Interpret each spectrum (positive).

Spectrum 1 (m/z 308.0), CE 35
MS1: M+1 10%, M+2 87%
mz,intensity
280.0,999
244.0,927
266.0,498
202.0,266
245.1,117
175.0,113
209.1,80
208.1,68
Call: Reads as inorganic or metal-containing ion. A better scan would help confirm this. Elutes at 343 s.

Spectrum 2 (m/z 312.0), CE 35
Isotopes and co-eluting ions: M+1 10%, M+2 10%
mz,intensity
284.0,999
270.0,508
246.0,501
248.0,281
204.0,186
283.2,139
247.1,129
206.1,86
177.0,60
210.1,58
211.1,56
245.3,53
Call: Reads as inorganic or metal-containing ion. A better scan would help confirm this. Elutes at 340 s.

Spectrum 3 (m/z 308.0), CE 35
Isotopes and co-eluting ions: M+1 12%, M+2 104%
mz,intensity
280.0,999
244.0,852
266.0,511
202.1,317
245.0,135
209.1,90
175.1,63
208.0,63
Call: Reads as inorganic or metal-containing ion. A better scan would help confirm this. Elutes at 347 s.

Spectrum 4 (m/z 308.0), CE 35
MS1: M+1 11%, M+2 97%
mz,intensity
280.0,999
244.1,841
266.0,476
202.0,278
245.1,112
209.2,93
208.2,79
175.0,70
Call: Reads as inorganic or metal-containing ion. A better scan would help confirm this. Elutes at 345 s.

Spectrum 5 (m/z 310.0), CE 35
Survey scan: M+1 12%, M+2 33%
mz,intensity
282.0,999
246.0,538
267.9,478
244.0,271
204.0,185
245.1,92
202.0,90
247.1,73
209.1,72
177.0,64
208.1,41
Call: Reads as inorganic or metal-containing ion. A better scan would help confirm this. Elutes at 343 s.

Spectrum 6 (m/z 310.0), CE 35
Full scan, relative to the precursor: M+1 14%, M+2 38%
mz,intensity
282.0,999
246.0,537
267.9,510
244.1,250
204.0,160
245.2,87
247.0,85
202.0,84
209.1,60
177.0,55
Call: Reads as inorganic or metal-containing ion. A better scan would help confirm this. Elutes at 341 s.

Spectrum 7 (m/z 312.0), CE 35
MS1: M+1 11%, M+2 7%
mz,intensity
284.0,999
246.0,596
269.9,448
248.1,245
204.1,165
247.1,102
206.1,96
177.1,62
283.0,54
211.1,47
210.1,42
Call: Reads as inorganic or metal-containing ion. A better scan would help confirm this. Elutes at 342 s.

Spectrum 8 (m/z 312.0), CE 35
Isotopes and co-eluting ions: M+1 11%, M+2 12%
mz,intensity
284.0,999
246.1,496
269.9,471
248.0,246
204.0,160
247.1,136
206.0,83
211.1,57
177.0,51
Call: Reads as inorganic or metal-containing ion. A better scan would help confirm this. Elutes at 339 s.

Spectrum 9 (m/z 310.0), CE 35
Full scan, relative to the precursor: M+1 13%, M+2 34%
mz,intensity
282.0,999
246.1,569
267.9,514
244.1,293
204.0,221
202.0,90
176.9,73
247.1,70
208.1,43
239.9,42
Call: Reads as inorganic or metal-containing ion. A better scan would help confirm this. Elutes at 346 s.

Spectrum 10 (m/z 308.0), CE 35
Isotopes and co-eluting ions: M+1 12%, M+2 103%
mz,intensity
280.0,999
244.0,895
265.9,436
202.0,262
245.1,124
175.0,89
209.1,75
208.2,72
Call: Reads as inorganic or metal-containing ion. A better scan would help confirm this. Elutes at 340 s.

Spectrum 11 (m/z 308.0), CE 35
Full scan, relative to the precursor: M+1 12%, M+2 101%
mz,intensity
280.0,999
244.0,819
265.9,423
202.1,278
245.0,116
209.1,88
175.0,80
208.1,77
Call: Reads as inorganic or metal-containing ion. A better scan would help confirm this. Elutes at 344 s.

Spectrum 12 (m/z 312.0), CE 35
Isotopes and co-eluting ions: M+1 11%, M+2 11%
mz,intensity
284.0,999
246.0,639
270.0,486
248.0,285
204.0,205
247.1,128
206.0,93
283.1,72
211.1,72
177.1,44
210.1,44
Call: Reads as inorganic or metal-containing ion. A better scan would help confirm this. Elutes at 345 s.

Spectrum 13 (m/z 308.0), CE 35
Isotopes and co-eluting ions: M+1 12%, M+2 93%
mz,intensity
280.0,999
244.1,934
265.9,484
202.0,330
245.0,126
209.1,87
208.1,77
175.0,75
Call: Reads as inorganic or metal-containing ion. Elutes at 341 s.

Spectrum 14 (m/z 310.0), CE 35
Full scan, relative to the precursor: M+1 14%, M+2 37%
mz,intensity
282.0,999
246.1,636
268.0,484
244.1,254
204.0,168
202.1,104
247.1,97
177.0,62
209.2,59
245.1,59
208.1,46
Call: Reads as inorganic or metal-containing ion. Elutes at 344 s.

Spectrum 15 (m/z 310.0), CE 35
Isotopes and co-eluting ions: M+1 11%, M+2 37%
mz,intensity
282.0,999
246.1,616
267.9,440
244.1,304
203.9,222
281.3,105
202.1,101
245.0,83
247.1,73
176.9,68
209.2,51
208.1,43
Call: Reads as inorganic or metal-containing ion. A better scan would help confirm this. Elutes at 340 s.

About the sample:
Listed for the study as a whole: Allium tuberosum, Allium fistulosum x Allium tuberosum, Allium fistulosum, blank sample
MS platform: LTQ-FT (Thermo Fisher Scientific)
Run details: cultivar: Kinumidori; organism: Allium tuberosum; tissue: leaf
Study: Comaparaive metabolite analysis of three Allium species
